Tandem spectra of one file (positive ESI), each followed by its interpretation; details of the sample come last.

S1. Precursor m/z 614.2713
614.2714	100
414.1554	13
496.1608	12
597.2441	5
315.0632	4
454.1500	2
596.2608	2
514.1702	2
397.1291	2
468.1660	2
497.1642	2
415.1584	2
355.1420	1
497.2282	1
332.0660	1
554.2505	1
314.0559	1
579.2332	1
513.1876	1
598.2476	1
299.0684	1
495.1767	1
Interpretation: Mass differences fit NH3 to 597.2441, H2O to 596.2608. RT 83 s.

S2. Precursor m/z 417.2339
227.1388	100	C11H19N2O3+
185.1283	18	C9H17N2O2+
257.1130	16	C11H17N2O5+
128.1069	15	C7H14NO+
228.1425	7
158.0811	6	C7H12NO3+
168.1018	3
170.0810	3
186.1123	3
273.1077	2
Interpretation: Likely formula C18H32N4O7 ([M+H]+, ion C18H33N4O7+). This scan alone may not settle the call. RT 106 s.

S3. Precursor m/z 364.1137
364.1137	100	C16H18N3O7+ precursor
230.0559	31	C11H8N3O3+
346.1034	7	C16H16N3O6+ loss of H2O
128.1069	3
231.0593	2
317.1376	2
129.1021	1
116.0705	1
117.0545	1
347.1061	1
180.1021	1
132.1017	1
120.0806	1
Interpretation: [M+H]+ of C16H17N3O7, probably 7,8-Didemethyl-8-hydroxy-5-deazariboflavin, O=c1nc2n(CC(O)C(O)C(O)CO)c3cc(O)ccc3cc-2c(=O)[nH]1. RT 110 s.
Ranked candidates for C16H17N3O7 [M+H]+: 7,8-Didemethyl-8-hydroxy-5-deazariboflavin, O=c1nc2n(CC(O)C(O)C(O)CO)c3cc(O)ccc3cc-2c(=O)[nH]1: 0.79 | none of these: 0.21

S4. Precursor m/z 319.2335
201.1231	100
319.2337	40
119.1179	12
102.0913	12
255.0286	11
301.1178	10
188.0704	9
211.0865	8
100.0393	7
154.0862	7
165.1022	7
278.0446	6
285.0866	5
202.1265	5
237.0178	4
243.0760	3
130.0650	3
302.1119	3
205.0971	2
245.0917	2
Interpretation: Formula candidates: C14H31N4O4+, score 0.14. Low-mass fragments fit 119.1179 C5H15N2O+, 102.0913 C5H12NO+, 100.0393 C4H6NO2+. RT 95 s.

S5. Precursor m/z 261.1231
261.1230	100	C14H17N2O3+ precursor
201.1230	54
136.0755	48	C8H10NO+
102.0912	27	C5H12NO+
243.1336	16
100.0392	15	C4H6NO2+
161.1283	15
233.1281	11	C13H17N2O2+ loss of CO
155.0813	9	C7H11N2O2+
165.1021	7	C9H13N2O+ loss of C5H4O2
202.1265	7
154.0861	7	C8H12NO2+
107.0490	7	C7H7O+
119.1178	6
138.0911	4	C8H12NO+
137.1071	4	C8H13N2+
147.0438	4	C9H7O2+
112.0391	3	C5H6NO2+
219.1337	3
144.1017	2
103.0945	2
137.0788	2
Interpretation: Composition C14H17N2O3+; not identified further. RT 89 s.

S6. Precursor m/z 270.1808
270.1810	100	C13H24N3O3+ precursor
211.1439	94	C11H19N2O2+ loss of C2H5NO
228.1705	82	C11H22N3O2+ loss of C2H2O
230.0558	22
126.0913	7	C7H12NO+
210.1599	6	C11H20N3O+ loss of C2H4O2
212.1474	6
229.1742	5
183.1491	5	C10H19N2O+ loss of C3H5NO2
242.1861	4	C12H24N3O2+ loss of CO
149.0055	4
181.0317	3
127.0865	3
252.1704	3
112.0756	2
Interpretation: Likely formula C13H23N3O3 ([M+H]+, ion C13H24N3O3+). Class: Carboxylic acids and derivatives. RT 102 s.
Ranked candidates for C13H23N3O3 [M+H]+: CC(=O)NCCCCC1NC(=O)C(C(C)C)NC1=O (in silico): 0.16 | none of these: 0.84

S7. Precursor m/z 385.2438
185.1283	100	C9H17N2O2+
385.2442	30	C18H33N4O5+ precursor
168.1017	18	C9H14NO2+
100.0392	7	C4H6NO2+
186.1316	6
283.1285	6	C13H19N2O5+
Interpretation: Likely formula C18H32N4O5 ([M+H]+, ion C18H33N4O5+). RT 102 s.

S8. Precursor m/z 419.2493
201.1230	100
219.1337	58	C9H19N2O4+
419.2492	14	C18H35N4O7+ precursor
221.0531	9
301.1390	9	C13H21N2O6+
154.0861	6	C8H12NO2+
100.0392	5	C4H6NO2+
102.0912	5	C5H12NO+
165.1022	5	C9H13N2O+
202.1264	4
319.2337	4	C14H31N4O4+
119.1178	3
220.1372	3
221.0397	3
Interpretation: Tentatively bisucaberin B, NCCCCCN(O)C(=O)CCC(=O)NCCCCCN(O)C(=O)CCC(=O)O (C18H34N4O7, [M+H]+). RT 91 s.
Ranked candidates for C18H34N4O7 [M+H]+: bisucaberin B, NCCCCCN(O)C(=O)CCC(=O)NCCCCCN(O)C(=O)CCC(=O)O: 0.53 | none of these: 0.47

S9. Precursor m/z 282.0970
136.0757	100	C8H10NO+ tyrosine immonium
218.0811	62	C12H12NO3+ loss of CH2O2 + H2O
165.0546	44	C9H9O3+
236.0916	31	C12H14NO4+ loss of CH2O2
182.0811	26	C9H12NO3+
183.1103	18
101.0233	12	C4H5O3+
264.0864	10	C13H14NO5+ loss of H2O
200.0705	7	C12H10NO2+ loss of CH6O4
246.0761	7	C13H12NO4+ loss of 2 H2O
162.0218	6
193.0970	5
149.1073	5
123.0439	5	C7H7O2+
119.0491	5	C8H7O+
265.1184	4
100.0393	4	C4H6NO2+
147.0440	4	C9H7O2+
176.0705	4
137.0789	4
238.1912	4
130.0498	3
Interpretation: [M+H]+ of C13H15NO6, probably O=C(O)CCC(=O)NC(Cc1ccc(O)cc1)C(=O)O. Class: Carboxylic acids and derivatives. RT 88 s.
Ranked candidates for C13H15NO6 [M+H]+: O=C(O)CCC(=O)NC(Cc1ccc(O)cc1)C(=O)O: 0.73 | none of these: 0.27

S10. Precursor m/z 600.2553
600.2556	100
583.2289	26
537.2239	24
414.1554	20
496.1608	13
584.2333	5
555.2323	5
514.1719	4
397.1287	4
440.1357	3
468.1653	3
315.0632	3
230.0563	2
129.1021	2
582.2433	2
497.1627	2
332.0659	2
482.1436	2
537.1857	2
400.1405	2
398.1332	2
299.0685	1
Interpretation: Mass differences fit NH3 to 583.2289. Low-mass fragments fit 129.1021 C6H13N2O+. RT 96 s.

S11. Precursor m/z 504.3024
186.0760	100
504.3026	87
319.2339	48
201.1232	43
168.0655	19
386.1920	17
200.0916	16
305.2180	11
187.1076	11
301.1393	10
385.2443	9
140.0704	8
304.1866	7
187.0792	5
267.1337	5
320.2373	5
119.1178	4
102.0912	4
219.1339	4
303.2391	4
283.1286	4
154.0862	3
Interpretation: Low-mass fragments fit 168.0655 C8H10NO3+, 140.0704 C7H10NO2+. RT 109 s.

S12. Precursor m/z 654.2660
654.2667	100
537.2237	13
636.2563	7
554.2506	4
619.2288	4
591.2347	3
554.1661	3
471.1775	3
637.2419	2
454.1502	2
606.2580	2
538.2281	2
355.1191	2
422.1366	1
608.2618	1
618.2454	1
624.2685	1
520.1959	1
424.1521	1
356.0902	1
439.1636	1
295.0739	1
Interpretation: Formula candidates: C34H44N3O6S2+, score 0.15. Mass differences fit H2O to 636.2563, H2O + NH3 to 619.2288, CH2O2 to 608.2618. RT 120 s.

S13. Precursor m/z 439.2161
439.2161	100	C18H32N4NaO7+ precursor
167.1154	13	C7H16N2NaO+
267.1313	9	C11H20N2NaO4+
249.1208	2	C11H18N2NaO3+
297.1056	2	C11H18N2NaO6+
197.0895	1	C7H14N2NaO3+
351.2009	1
295.0891	1	C11H16N2NaO6+
397.2053	1	C16H30N4NaO6+ loss of C2H2O
379.1953	1	C16H28N4NaO5+ loss of C2H4O2
120.0807	1	C8H10N+
129.1022	1	C6H13N2O+
339.1666	1	C15H23N4O5+
421.2067	1
251.1388	1	C13H19N2O3+
110.0712	1	C5H8N3+
335.2056	1
335.0907	1
279.0946	1	C11H16N2NaO5+
403.1649	1
291.0647	1
201.1232	1
Interpretation: Likely formula C18H32N4O7 ([M+Na]+, ion C18H32N4NaO7+). Another ion of the same compound would help confirm this. RT 107 s.

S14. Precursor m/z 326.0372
326.0375	100	C11H12N5O3S2+ precursor
308.0268	83	C11H10N5O2S2+ loss of H2O
261.0314	21	C10H7N5O2S+•
233.0365	15	C9H7N5OS+•
260.0236	14	C10H6N5O2S+ loss of CH6OS
295.0191	6
309.0301	6
279.0242	5
232.0285	5	C9H6N5OS+ loss of C2H6O2S
280.0319	4	C10H10N5OS2+ loss of CH2O2
246.0441	3
234.0444	3
285.0844	2
209.1282	2
136.0756	2
182.0813	2
Interpretation: [M+H]+ of C11H11N5O3S2, probably Urothion, CSc1c(C(O)CO)sc2nc3nc(N)[nH]c(=O)c3nc12. Class: Pteridines and derivatives. RT 87 s.
Ranked candidates for C11H11N5O3S2 [M+H]+: Urothion, CSc1c(C(O)CO)sc2nc3nc(N)[nH]c(=O)c3nc12: 0.77 | none of these: 0.23

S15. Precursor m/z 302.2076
201.1232	100
184.0968	95	C9H14NO3+
302.2085	14	C14H28N3O4+ precursor
119.1179	12	C5H15N2O+
128.1069	11	C7H14NO+
166.0862	11	C9H12NO2+
102.0913	10	C5H12NO+
284.1966	7	C14H26N3O3+ loss of H2O
100.0393	6	C4H6NO2+
126.0913	6	C7H12NO+
154.0862	5	C8H12NO2+
202.1269	4
165.1020	4	C9H13N2O+
185.1000	4
185.1283	3
138.0913	3
209.0443	2
185.1647	2
190.0708	2
123.0804	2
266.0654	2
Interpretation: Best ion formula, uncertain: C14H28N3O4+. RT 38 s.

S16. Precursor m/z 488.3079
184.0967	100	C9H14NO3+
201.1231	96
401.2391	42	C18H33N4O6+ loss of C4H9NO
187.1075	39	C8H15N2O3+
166.0862	35	C9H12NO2+
305.2181	27	C13H29N4O4+
387.2236	26	C17H31N4O6+
283.1281	25	C13H19N2O5+
129.1020	23	C6H13N2O+
470.2965	22	C22H40N5O6+ loss of H2O
488.3069	20	C22H42N5O7+ precursor
102.0549	14	C4H8NO2+
183.1126	12	C9H15N2O2+
201.0868	11	C8H13N2O4+
186.1236	11	C8H16N3O2+
303.2390	10	C14H31N4O3+
152.0705	9	C8H10NO2+
165.1022	7	C9H13N2O+
229.1548	6	C11H21N2O3+
169.0971	6	C8H13N2O2+
154.0860	6	C8H12NO2+
385.2438	6	C18H33N4O5+
Interpretation: Likely formula C22H41N5O7 ([M+H]+, ion C22H42N5O7+). RT 117 s.
Ranked candidates for C22H41N5O7 [M+H]+: NCCCCN(O)C(=O)CCC(=O)NCCCCCN(O)C(=O)CCC(=O)NCCCCC=O (in silico): 0.15 | none of these: 0.85

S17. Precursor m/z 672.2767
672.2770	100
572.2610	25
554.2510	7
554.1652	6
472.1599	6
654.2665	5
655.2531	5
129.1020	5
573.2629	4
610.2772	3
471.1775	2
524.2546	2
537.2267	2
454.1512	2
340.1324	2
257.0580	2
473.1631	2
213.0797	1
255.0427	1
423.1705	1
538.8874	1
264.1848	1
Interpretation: Mass differences fit H2O to 654.2665. Low-mass fragments fit 129.1020 C6H13N2O+. RT 94 s.

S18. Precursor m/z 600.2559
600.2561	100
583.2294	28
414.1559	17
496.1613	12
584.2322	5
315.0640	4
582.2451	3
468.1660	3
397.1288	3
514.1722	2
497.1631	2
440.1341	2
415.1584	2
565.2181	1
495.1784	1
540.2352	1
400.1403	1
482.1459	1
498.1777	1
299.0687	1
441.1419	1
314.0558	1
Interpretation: Mass differences fit NH3 to 583.2294, H2O to 582.2451. RT 59 s.

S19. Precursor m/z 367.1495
229.0971	100	C13H13N2O2+
130.0498	56	C5H8NO3+
191.0272	52
332.1128	50	C17H18NO6+ loss of H2O + NH3
188.0705	44	C11H10NO2+
349.1392	29	C17H21N2O6+ loss of H2O
331.1287	23	C17H19N2O5+ loss of 2 H2O
276.1230	22	C15H18NO4+ loss of C2H5NO3
258.1124	22	C15H16NO3+
192.0307	22
237.0327	21
144.0808	16	C10H10N+
202.0862	13	C12H12NO2+
238.0362	13
156.0808	13	C11H10N+
131.0532	12
218.0659	10	C8H12NO6+
271.1077	10	C15H15N2O3+ loss of C2H8O4
303.1338	8	C16H19N2O4+ loss of CH2O2 + H2O
230.1004	8
254.0809	8	C15H12NO3+
313.1179	8	C17H17N2O4+ loss of 3 H2O
Interpretation: Likely formula C17H22N2O7 ([M+H]+, ion C17H23N2O7+). RT 58 s.

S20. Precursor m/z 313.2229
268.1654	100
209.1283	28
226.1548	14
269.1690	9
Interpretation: Formula candidates: C15H29N4O3+, score 0.76. If right, neutral C15H28N4O3, [M+H]+. Under C15H29N4O3+: fragment formulas: 268.1654 C13H22N3O3+, 226.1548 C11H20N3O2+, 209.1283 C11H17N2O2+. Mass differences fit C2H7N to 268.1654. RT 71 s.

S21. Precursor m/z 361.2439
243.1338	100	C11H19N2O4+
201.1232	94
361.2443	46	C16H33N4O5+ precursor
161.1284	10	C7H17N2O2+
102.0913	8	C5H12NO+
165.1022	8	C9H13N2O+
244.1374	7
144.1018	6	C7H14NO2+
154.0861	5	C8H12NO2+
202.1268	4
100.0392	4
119.1178	3
Interpretation: [M+H]+ of C16H32N4O5, probably CC(=O)N(O)CCCCCNC(=O)CCC(=O)N(O)CCCCCN. RT 77 s.
Ranked candidates for C16H32N4O5 [M+H]+: CC(=O)N(O)CCCCCNC(=O)CCC(=O)N(O)CCCCCN: 0.76 | none of these: 0.24

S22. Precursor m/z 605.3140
201.1231	100
333.2128	66	C14H29N4O5+
415.2183	59	C18H31N4O7+
273.1078	53	C11H17N2O6+
391.2182	45	C16H31N4O7+
215.1025	36	C9H15N2O4+
301.1391	32	C13H21N2O6+
197.0919	28	C9H13N2O3+
185.1283	26	C9H17N2O2+
397.2082	17	C18H29N4O6+
173.0919	16	C7H13N2O3+
283.1284	13	C13H19N2O5+
129.1021	11	C6H13N2O+
169.0969	9	C8H13N2O2+
116.0704	8	C5H10NO2+
315.2023	7	C14H27N4O4+
255.0969	7	C11H15N2O5+
520.1879	7
416.2215	6
297.1082	6
245.0767	6	C9H13N2O6+
346.0867	5
Interpretation: Likely formula C25H44N6O11 ([M+H]+, ion C25H45N6O11+). This scan alone may not settle the call. RT 101 s.

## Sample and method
Sample origin: Streptomyces sp.
Mass spectrometer: Q Exactive
Preparation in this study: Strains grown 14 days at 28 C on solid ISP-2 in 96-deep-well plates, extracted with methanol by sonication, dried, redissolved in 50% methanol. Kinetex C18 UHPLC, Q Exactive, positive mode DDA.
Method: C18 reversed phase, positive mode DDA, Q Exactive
Medium: ISP-2 agar
Extract: methanol
Material: culture extract
Time: 14 days
Study: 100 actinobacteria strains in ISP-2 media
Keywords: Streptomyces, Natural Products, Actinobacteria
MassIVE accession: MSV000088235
